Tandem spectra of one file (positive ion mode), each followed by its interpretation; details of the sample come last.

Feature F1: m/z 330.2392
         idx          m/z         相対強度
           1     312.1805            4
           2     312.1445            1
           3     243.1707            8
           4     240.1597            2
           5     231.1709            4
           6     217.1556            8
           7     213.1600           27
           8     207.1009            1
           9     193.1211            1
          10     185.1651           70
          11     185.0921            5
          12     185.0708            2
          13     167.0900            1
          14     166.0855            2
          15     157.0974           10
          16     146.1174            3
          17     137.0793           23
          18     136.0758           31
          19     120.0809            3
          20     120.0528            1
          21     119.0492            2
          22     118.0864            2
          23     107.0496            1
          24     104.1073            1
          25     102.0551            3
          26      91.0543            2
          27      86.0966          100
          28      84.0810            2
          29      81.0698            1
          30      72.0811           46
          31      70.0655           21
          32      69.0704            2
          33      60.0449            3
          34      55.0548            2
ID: C16H32N3O4+; most likely C16H31N3O4 as [M+H]+. No structure assigned. (p = 0.97). Observed at 148 s.
Ranked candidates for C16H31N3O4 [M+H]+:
  Leu-Val-Val, CC(C)CC(N)C(=O)NC(C(=O)NC(C(=O)O)C(C)C)C(C)C: 11%
  Ile-Val-Val, CCC(C)C(N)C(=O)NC(C(=O)NC(C(=O)O)C(C)C)C(C)C: 5%
  Val-Ile-Val, CCC(C)C(NC(=O)C(N)C(C)C)C(=O)NC(C(=O)O)C(C)C: 5%
  Val-Leu-Val, CC(C)CC(NC(=O)C(N)C(C)C)C(=O)NC(C(=O)O)C(C)C: 3%
  other: 76%
Annotated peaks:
  70.0655 C4H8N+
  72.0811 C4H10N+
  86.0966 C5H12N+
  136.0758 C8H10NO+
  157.0974 C7H13N2O2+
  185.0921 C8H13N2O3+
  185.1651 C10H21N2O+
  213.1600 C11H21N2O2+
  217.1556 C10H21N2O3+
  231.1709 C11H23N2O3+ (loss of C5H9NO)
  243.1707 C12H23N2O3+ (loss of C4H9NO)

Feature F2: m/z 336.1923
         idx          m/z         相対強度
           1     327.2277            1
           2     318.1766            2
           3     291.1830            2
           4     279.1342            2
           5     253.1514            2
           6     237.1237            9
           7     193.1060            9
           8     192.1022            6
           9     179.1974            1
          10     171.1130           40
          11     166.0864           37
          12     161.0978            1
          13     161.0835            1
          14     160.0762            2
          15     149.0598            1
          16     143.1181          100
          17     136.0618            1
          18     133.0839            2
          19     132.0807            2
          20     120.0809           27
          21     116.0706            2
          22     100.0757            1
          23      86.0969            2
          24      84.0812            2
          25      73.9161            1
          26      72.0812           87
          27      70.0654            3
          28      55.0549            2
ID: Tentatively Ala-Val-Phe, CC(N)C(=O)NC(C(=O)NC(Cc1ccccc1)C(=O)O)C(C)C or a related isomer (C17H25N3O4, [M+H]+). Class: Polypeptides. (p = 0.53). Observed at 154 s.
Ranked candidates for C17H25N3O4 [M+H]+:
  Ala-Val-Phe, CC(N)C(=O)NC(C(=O)NC(Cc1ccccc1)C(=O)O)C(C)C: 25%
  Val-Ala-Phe, CC(NC(=O)C(N)C(C)C)C(=O)NC(Cc1ccccc1)C(=O)O: 7%
  other: 68%
Annotated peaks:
  72.0812 C4H10N+
  120.0809 C8H10N+
  143.1181 C7H15N2O+
  166.0864 C9H12NO2+
  171.1130 C8H15N2O2+
  192.1022 C11H14NO2+
  237.1237 C12H17N2O3+ (loss of C5H9NO)

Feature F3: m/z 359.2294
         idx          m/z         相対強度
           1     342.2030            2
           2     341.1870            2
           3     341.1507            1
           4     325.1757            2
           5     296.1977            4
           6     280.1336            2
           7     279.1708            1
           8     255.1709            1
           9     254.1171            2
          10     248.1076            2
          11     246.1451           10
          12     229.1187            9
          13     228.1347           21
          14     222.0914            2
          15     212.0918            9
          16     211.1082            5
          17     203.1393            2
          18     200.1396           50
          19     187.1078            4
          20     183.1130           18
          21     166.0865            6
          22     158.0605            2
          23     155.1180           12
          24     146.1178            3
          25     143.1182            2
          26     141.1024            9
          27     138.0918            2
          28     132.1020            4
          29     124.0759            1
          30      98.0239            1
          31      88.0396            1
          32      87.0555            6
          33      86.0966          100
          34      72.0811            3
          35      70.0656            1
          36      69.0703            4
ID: Tentatively Leu-Asn-Ile, CCC(C)C(NC(=O)C(CC(N)=O)NC(=O)C(N)CC(C)C)C(=O)O or a related isomer (C16H30N4O5, [M+H]+). (p = 0.52). Observed at 159 s.
Ranked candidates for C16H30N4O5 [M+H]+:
  Leu-Asn-Ile, CCC(C)C(NC(=O)C(CC(N)=O)NC(=O)C(N)CC(C)C)C(=O)O: 17%
  Ile-Asn-Ile, CCC(C)C(N)C(=O)NC(CC(N)=O)C(=O)NC(C(=O)O)C(C)CC: 12%
  Ile-Asn-Leu, CCC(C)C(N)C(=O)NC(CC(N)=O)C(=O)NC(CC(C)C)C(=O)O: 7%
  Leu-Asn-Leu, CC(C)CC(N)C(=O)NC(CC(N)=O)C(=O)NC(CC(C)C)C(=O)O: 6%
  other: 58%
Annotated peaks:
  86.0966 C5H12N+
  87.0555 C3H7N2O+
  132.1020 C6H14NO2+
  141.1024 C7H13N2O+
  155.1180 C8H15N2O+
  166.0865 C9H12NO2+
  183.1130 C9H15N2O2+
  200.1396 C9H18N3O2+
  211.1082 C10H15N2O3+
  212.0918 C10H14NO4+
  228.1347 C10H18N3O3+
  229.1187 C10H17N2O4+
  246.1451 C10H20N3O4+

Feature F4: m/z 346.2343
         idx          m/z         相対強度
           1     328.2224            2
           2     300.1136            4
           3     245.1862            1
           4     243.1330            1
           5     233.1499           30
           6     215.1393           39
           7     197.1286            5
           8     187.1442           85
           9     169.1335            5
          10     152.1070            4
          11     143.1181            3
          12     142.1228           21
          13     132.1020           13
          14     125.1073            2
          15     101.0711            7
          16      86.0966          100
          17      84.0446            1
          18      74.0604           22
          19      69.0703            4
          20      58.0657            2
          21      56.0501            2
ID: Tentatively Thr-Leu-Ile, CCC(C)C(NC(=O)C(CC(C)C)NC(=O)C(N)C(C)O)C(=O)O or a related isomer (C16H31N3O5, [M+H]+). Class: Polypeptides. (p = 0.52). Observed at 164 s.
Ranked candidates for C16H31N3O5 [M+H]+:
  Thr-Ile-Ile, CCC(C)C(NC(=O)C(NC(=O)C(N)C(C)O)C(C)CC)C(=O)O: 13%
  Thr-Ile-Leu, CCC(C)C(NC(=O)C(N)C(C)O)C(=O)NC(CC(C)C)C(=O)O: 7%
  Thr-Leu-Ile, CCC(C)C(NC(=O)C(CC(C)C)NC(=O)C(N)C(C)O)C(=O)O: 5%
  other: 75%
Annotated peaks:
  74.0604 C3H8NO+
  86.0966 C5H12N+
  101.0711 C4H9N2O+
  132.1020 C6H14NO2+
  142.1228 C8H16NO+
  152.1070 C9H14NO+
  169.1335 C9H17N2O+
  187.1442 C9H19N2O2+
  197.1286 C10H17N2O2+
  215.1393 C10H19N2O3+
  233.1499 C10H21N2O4+

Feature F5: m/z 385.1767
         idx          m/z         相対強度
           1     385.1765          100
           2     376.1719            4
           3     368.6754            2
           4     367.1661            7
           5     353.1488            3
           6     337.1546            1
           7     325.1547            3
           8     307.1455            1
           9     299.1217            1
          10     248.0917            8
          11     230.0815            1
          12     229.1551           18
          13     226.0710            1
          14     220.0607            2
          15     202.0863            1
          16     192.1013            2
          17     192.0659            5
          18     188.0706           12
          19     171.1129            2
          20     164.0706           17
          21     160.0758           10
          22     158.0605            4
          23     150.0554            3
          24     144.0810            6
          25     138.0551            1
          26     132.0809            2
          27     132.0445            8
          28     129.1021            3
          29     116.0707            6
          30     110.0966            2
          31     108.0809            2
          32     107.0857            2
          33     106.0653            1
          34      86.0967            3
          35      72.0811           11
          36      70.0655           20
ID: Tentative composition C21H25N2O5+. (p = 0.55). Observed at 156 s.
Annotated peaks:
  70.0655 C4H8N+
  72.0811 C4H10N+
  86.0967 C5H12N+
  106.0653 C7H8N+
  107.0857 C8H11+
  108.0809 C7H10N+
  110.0966 C7H12N+
  116.0707 C5H10NO2+
  129.1021 C6H13N2O+
  132.0445 C8H6NO+
  132.0809 C9H10N+
  138.0551 C7H8NO2+
  144.0810 C10H10N+
  150.0554 C8H8NO2+
  158.0605 C10H8NO+
  160.0758 C10H10NO+
  164.0706 C9H10NO2+
  171.1129 C8H15N2O2+
  188.0706 C11H10NO2+
  192.0659 C10H10NO3+
  192.1013 C11H14NO2+
  202.0863 C12H12NO2+
  220.0607 C11H10NO4+
  226.0710 C10H12NO5+
  230.0815 C13H12NO3+
  248.0917 C13H14NO4+
  325.1547 C19H21N2O3+ (loss of C2H4O2)
  337.1546 C20H21N2O3+ (loss of CH4O2)
  353.1488 C20H21N2O4+ (loss of CH4O)
  367.1661 C21H23N2O4+ (loss of H2O)
  385.1765 C21H25N2O5+ (precursor)

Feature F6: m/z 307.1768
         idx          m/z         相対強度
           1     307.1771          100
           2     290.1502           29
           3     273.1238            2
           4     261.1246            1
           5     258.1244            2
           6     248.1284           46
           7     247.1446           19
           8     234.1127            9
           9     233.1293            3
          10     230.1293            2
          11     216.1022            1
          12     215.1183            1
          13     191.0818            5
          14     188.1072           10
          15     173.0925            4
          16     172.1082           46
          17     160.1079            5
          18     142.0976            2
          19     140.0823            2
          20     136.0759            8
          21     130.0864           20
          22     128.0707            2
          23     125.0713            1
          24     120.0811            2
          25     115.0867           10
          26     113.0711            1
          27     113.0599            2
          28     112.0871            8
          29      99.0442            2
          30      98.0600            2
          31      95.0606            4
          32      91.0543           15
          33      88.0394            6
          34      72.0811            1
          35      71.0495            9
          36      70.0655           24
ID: Tentatively COC(=O)C(CCCN=C(N)N)NC(=O)Cc1ccccc1 (C15H22N4O3, [M+H]+). Class: Carboxylic acids and derivatives. (p = 0.59). Observed at 148 s.
Ranked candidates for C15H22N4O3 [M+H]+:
  COC(=O)C(CCCN=C(N)N)NC(=O)Cc1ccccc1: 59%
  other: 41%
Annotated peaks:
  70.0655 C4H8N+
  71.0495 C4H7O+
  88.0394 C3H6NO2+
  91.0543 C7H7+
  95.0606 C5H7N2+
  98.0600 C5H8NO+
  99.0442 C5H7O2+
  112.0871 C5H10N3+
  113.0599 C6H9O2+
  115.0867 C5H11N2O+
  128.0707 C6H10NO2+
  130.0864 C6H12NO2+
  136.0759 C8H10NO+
  142.0976 C6H12N3O+
  160.1079 C6H14N3O2+
  172.1082 C7H14N3O2+
  173.0925 C7H13N2O3+
  188.1072 C12H14NO+
  191.0818 C10H11N2O2+
  230.1293 C13H16N3O+ (loss of C2H7NO2)
  233.1293 C13H17N2O2+ (loss of C2H6N2O)
  234.1127 C13H16NO3+ (loss of C2H7N3)
  247.1446 C14H19N2O2+ (loss of CH4N2O)
  248.1284 C14H18NO3+ (loss of CH5N3)
  290.1502 C15H20N3O3+ (loss of NH3)
  307.1771 C15H23N4O3+ (precursor)

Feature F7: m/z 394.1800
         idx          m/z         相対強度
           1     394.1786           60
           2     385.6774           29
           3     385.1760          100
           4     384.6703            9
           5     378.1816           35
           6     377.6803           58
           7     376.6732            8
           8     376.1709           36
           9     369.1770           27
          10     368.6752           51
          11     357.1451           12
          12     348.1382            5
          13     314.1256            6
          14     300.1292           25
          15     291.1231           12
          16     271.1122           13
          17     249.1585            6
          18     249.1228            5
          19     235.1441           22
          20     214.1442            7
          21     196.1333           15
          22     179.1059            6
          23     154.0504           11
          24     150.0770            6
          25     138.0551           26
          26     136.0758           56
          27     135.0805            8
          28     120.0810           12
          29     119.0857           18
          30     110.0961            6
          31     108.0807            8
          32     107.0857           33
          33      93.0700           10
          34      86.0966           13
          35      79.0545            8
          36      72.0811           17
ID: Low-mass fragments fit 154.0504 C7H8NO3+, 150.0770 C6H8N5+, 138.0551 C7H8NO2+, 136.0758 C8H10NO+, 135.0805 C9H11O+, 120.0810 C8H10N+, 119.0857 C9H11+, 110.0961 C7H12N+, 108.0807 C7H10N+, 107.0857 C8H11+, 93.0700 C7H9+, 86.0966 C5H12N+, 79.0545 C6H7+, 72.0811 C4H10N+. No formula scored well. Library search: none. Observed at 163 s.

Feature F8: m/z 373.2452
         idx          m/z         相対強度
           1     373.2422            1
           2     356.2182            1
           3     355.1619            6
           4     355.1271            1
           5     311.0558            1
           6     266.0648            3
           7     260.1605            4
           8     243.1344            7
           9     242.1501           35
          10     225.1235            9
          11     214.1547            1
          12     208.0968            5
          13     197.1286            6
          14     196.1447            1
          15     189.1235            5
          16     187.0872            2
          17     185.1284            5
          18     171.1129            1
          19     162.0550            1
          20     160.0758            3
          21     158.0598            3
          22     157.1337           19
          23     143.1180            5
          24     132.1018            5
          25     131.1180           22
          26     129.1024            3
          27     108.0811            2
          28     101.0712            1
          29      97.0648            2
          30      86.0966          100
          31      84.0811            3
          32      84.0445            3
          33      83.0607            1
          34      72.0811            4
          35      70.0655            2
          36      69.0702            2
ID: Tentatively Gln-Leu-Ile, CCC(C)C(NC(=O)C(CC(C)C)NC(=O)C(N)CCC(N)=O)C(=O)O or a related isomer (C17H32N4O5, [M+H]+). (p = 0.51). Observed at 165 s.
Annotated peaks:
  86.0966 C5H12N+
  131.1180 C6H15N2O+
  132.1018 C6H14NO2+
  143.1180 C7H15N2O+
  157.1337 C8H17N2O+
  185.1284 C9H17N2O2+
  189.1235 C8H17N2O3+
  197.1286 C10H17N2O2+
  225.1235 C11H17N2O3+
  242.1501 C11H20N3O3+
  243.1344 C11H19N2O4+
  373.2422 C17H33N4O5+ (precursor)

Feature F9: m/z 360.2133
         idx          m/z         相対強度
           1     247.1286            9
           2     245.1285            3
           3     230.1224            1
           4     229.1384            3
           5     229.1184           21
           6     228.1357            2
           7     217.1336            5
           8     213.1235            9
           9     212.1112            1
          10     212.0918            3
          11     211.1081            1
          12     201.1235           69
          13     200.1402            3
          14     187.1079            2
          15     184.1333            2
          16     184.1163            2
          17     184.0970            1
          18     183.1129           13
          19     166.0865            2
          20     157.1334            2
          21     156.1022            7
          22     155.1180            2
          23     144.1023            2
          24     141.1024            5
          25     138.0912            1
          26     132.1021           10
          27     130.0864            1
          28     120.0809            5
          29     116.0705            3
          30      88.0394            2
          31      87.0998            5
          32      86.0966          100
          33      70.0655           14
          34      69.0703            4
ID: Tentatively Leu-Asp-Ile, CCC(C)C(NC(=O)C(CC(=O)O)NC(=O)C(N)CC(C)C)C(=O)O or a related isomer (C16H29N3O6, [M+H]+). (p = 0.51). Observed at 164 s.
Ranked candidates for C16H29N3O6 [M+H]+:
  Ile-Asp-Ile, CCC(C)C(N)C(=O)NC(CC(=O)O)C(=O)NC(C(=O)O)C(C)CC: 13%
  Leu-Asp-Ile, CCC(C)C(NC(=O)C(CC(=O)O)NC(=O)C(N)CC(C)C)C(=O)O: 8%
  Ile-Asp-Leu, CCC(C)C(N)C(=O)NC(CC(=O)O)C(=O)NC(CC(C)C)C(=O)O: 6%
  Leu-Asp-Leu, CC(C)CC(N)C(=O)NC(CC(=O)O)C(=O)NC(CC(C)C)C(=O)O: 6%
  other: 67%
Annotated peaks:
  70.0655 C4H8N+
  86.0966 C5H12N+
  120.0809 C8H10N+
  132.1021 C6H14NO2+
  141.1024 C7H13N2O+
  156.1022 C8H14NO2+
  183.1129 C9H15N2O2+
  201.1235 C9H17N2O3+
  213.1235 C10H17N2O3+
  217.1336 C13H17N2O+
  229.1184 C10H17N2O4+
  247.1286 C10H19N2O5+

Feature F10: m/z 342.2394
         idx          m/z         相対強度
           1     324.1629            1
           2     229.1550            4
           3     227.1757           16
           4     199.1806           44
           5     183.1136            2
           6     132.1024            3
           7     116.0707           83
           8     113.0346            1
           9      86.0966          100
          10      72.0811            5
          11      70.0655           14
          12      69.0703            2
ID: Tentatively Ile-Ile-Pro, CCC(C)C(N)C(=O)NC(C(=O)N1CCCC1C(=O)O)C(C)CC or a related isomer (C17H31N3O4, [M+H]+). Class: Carboxylic acids and derivatives. (p = 0.53). Observed at 150 s.
Ranked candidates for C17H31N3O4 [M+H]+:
  Ile-Ile-Pro, CCC(C)C(N)C(=O)NC(C(=O)N1CCCC1C(=O)O)C(C)CC: 25%
  Ile-Leu-Pro, CCC(C)C(N)C(=O)NC(CC(C)C)C(=O)N1CCCC1C(=O)O: 8%
  Leu-Ile-Pro, CCC(C)C(NC(=O)C(N)CC(C)C)C(=O)N1CCCC1C(=O)O: 5%
  Leu-Leu-Pro, CC(C)CC(N)C(=O)NC(CC(C)C)C(=O)N1CCCC1C(=O)O: 5%
  other: 57%
Annotated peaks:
  70.0655 C4H8N+
  72.0811 C4H10N+
  86.0966 C5H12N+
  116.0707 C5H10NO2+
  199.1806 C11H23N2O+
  227.1757 C12H23N2O2+
  229.1550 C11H21N2O3+

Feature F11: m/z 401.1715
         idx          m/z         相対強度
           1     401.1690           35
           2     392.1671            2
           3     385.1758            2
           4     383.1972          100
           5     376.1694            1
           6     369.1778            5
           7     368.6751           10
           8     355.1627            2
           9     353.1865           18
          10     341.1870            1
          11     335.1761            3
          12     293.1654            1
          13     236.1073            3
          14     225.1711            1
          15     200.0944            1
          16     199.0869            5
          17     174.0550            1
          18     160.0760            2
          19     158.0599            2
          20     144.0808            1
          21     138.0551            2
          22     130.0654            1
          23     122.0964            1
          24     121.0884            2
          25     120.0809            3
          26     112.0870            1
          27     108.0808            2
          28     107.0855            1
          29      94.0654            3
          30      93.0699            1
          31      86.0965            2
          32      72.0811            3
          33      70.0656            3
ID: Tentative composition C21H25N2O6+. A better scan would help confirm this. Observed at 154 s.

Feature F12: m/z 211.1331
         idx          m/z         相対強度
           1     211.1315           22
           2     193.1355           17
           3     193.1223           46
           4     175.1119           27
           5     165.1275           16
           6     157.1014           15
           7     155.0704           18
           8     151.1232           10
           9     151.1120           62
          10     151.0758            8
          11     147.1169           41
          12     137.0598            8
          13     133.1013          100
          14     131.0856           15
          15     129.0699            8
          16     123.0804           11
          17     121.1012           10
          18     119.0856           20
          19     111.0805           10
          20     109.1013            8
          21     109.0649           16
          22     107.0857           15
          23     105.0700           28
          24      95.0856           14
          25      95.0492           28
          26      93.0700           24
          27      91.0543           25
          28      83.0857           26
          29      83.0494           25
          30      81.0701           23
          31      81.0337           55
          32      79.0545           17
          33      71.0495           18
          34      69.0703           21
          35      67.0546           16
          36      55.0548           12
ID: Likely Jasmonic acid, CCC=CCC1C(=O)CCC1CC(=O)O (C12H18O3, [M+H]+). (p = 0.80). Observed at 164 s.
Ranked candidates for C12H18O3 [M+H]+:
  Jasmonic acid, CCC=CCC1C(=O)CCC1CC(=O)O: 80%
  other: 20%
Annotated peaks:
  55.0548 C4H7+
  67.0546 C5H7+
  69.0703 C5H9+
  71.0495 C4H7O+
  79.0545 C6H7+
  81.0337 C5H5O+
  81.0701 C6H9+
  83.0494 C5H7O+
  83.0857 C6H11+
  91.0543 C7H7+
  93.0700 C7H9+
  95.0492 C6H7O+
  95.0856 C7H11+
  105.0700 C8H9+
  107.0857 C8H11+
  109.0649 C7H9O+
  109.1013 C8H13+
  111.0805 C7H11O+
  119.0856 C9H11+ (loss of C3H8O3)
  123.0804 C8H11O+ (loss of C4H8O2)
  129.0699 C10H9+ (loss of C2H10O3)
  131.0856 C10H11+ (loss of C2H8O3)
  137.0598 C8H9O2+ (loss of C4H10O)
  151.0758 C9H11O2+ (loss of C3H8O)
  151.1120 C10H15O+ (loss of C2H4O2)
  155.0704 C8H11O3+ (loss of C4H8)
  157.1014 C12H13+ (loss of 3 H2O)
  165.1275 C11H17O+ (loss of CH2O2)
  175.1119 C12H15O+ (loss of 2 H2O)
  193.1223 C12H17O2+ (loss of H2O)
  211.1315 C12H19O3+ (precursor)

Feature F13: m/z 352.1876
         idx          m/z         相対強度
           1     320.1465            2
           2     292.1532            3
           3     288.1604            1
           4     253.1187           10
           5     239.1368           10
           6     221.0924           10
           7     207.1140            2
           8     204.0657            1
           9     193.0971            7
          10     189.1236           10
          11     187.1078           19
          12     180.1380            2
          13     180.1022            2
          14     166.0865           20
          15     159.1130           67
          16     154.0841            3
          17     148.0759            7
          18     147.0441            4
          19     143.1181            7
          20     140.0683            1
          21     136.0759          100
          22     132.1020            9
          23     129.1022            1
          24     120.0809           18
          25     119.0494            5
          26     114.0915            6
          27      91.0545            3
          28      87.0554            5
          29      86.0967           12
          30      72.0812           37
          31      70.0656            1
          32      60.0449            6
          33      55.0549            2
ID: Tentatively Val-Ser-Phe, CC(C)C(N)C(=O)NC(CO)C(=O)NC(Cc1ccccc1)C(=O)O or a related isomer (C17H25N3O5, [M+H]+). Class: Polypeptides. (p = 0.68). Observed at 152 s.
Ranked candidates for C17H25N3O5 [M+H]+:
  Val-Ser-Phe, CC(C)C(N)C(=O)NC(CO)C(=O)NC(Cc1ccccc1)C(=O)O: 68%
  Ser-Val-Phe, CC(C)C(NC(=O)C(N)CO)C(=O)NC(Cc1ccccc1)C(=O)O: 4%
  other: 28%
Annotated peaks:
  60.0449 C2H6NO+
  72.0812 C4H10N+
  86.0967 C5H12N+
  87.0554 C3H7N2O+
  114.0915 C6H12NO+
  119.0494 C8H7O+
  120.0809 C8H10N+
  132.1020 C6H14NO2+
  136.0759 C8H10NO+
  143.1181 C7H15N2O+
  148.0759 C9H10NO+
  159.1130 C7H15N2O2+
  166.0865 C9H12NO2+
  187.1078 C8H15N2O3+
  189.1236 C8H17N2O3+
  193.0971 C10H13N2O2+
  221.0924 C11H13N2O3+
  253.1187 C12H17N2O4+ (loss of C5H9NO)

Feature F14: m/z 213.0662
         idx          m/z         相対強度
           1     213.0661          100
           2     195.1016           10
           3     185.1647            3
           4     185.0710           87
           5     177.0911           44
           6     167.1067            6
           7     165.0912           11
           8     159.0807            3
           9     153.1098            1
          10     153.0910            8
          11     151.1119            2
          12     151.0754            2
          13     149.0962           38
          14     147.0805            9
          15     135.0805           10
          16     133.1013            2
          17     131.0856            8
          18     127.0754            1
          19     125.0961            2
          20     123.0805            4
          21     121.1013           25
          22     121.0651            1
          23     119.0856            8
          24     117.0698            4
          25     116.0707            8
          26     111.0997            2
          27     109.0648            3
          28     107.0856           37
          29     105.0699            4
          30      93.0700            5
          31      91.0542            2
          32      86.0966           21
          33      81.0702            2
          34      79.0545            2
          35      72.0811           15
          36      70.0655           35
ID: The ion is C12H9N2O2+. A better scan would help confirm this. Observed at 142 s.

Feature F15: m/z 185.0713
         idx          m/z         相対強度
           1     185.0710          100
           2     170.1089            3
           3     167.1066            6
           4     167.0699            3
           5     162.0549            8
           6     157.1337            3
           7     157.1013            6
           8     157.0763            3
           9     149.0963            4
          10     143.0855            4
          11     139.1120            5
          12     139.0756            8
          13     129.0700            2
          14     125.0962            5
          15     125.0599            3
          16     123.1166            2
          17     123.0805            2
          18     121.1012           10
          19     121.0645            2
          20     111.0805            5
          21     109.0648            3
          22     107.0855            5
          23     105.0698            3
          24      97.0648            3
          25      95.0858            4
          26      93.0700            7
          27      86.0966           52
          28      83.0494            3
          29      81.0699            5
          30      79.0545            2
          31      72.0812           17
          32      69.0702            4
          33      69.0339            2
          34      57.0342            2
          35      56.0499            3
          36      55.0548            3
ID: The ion is C11H9N2O+. May be an in-source fragment. Observed at 141 s.

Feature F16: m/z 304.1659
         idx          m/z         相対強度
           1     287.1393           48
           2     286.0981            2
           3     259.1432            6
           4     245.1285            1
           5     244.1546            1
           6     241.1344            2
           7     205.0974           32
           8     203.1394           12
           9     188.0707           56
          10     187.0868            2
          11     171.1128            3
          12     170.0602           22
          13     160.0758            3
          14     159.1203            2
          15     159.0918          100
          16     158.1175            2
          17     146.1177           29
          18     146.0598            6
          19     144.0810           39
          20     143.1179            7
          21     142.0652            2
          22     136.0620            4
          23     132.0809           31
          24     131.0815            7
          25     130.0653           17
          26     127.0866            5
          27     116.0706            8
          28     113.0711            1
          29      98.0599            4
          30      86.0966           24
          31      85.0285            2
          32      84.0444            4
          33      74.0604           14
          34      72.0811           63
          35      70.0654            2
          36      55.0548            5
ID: [M+H]+ of C16H21N3O3; probably Val-trp, CC(C)C(N)C(=O)NC(Cc1c[nH]c2ccccc12)C(=O)O or a near isomer. Class: Carboxylic acids and derivatives. (p = 0.73). Observed at 142 s.
Ranked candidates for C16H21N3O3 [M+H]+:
  Val-trp, CC(C)C(N)C(=O)NC(Cc1c[nH]c2ccccc12)C(=O)O: 73%
  tryptophylvaline, CC(C)C(NC(=O)C(N)Cc1c[nH]c2ccccc12)C(=O)O: 4%
  2-(2-aminopentanoylamino)-3-(1H-indol-3-yl)propanoic acid, CCCC(N)C(=O)NC(Cc1c[nH]c2ccccc12)C(=O)O: 3%
  other: 20%
Annotated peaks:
  55.0548 C4H7+
  72.0811 C4H10N+
  74.0604 C3H8NO+
  84.0444 C4H6NO+
  86.0966 C5H12N+
  98.0599 C5H8NO+
  116.0706 C5H10NO2+
  127.0866 C6H11N2O+
  130.0653 C9H8N+
  131.0815 C5H11N2O2+
  132.0809 C9H10N+
  143.1179 C7H15N2O+
  144.0810 C10H10N+
  146.0598 C9H8NO+
  146.1177 C7H16NO2+
  159.0918 C10H11N2+
  170.0602 C11H8NO+
  188.0707 C11H10NO2+
  205.0974 C11H13N2O2+ (loss of C5H9NO)
  287.1393 C16H19N2O3+ (loss of NH3)

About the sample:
Source given for the study: environmental samples
Instrument: Q Exactive
Preparation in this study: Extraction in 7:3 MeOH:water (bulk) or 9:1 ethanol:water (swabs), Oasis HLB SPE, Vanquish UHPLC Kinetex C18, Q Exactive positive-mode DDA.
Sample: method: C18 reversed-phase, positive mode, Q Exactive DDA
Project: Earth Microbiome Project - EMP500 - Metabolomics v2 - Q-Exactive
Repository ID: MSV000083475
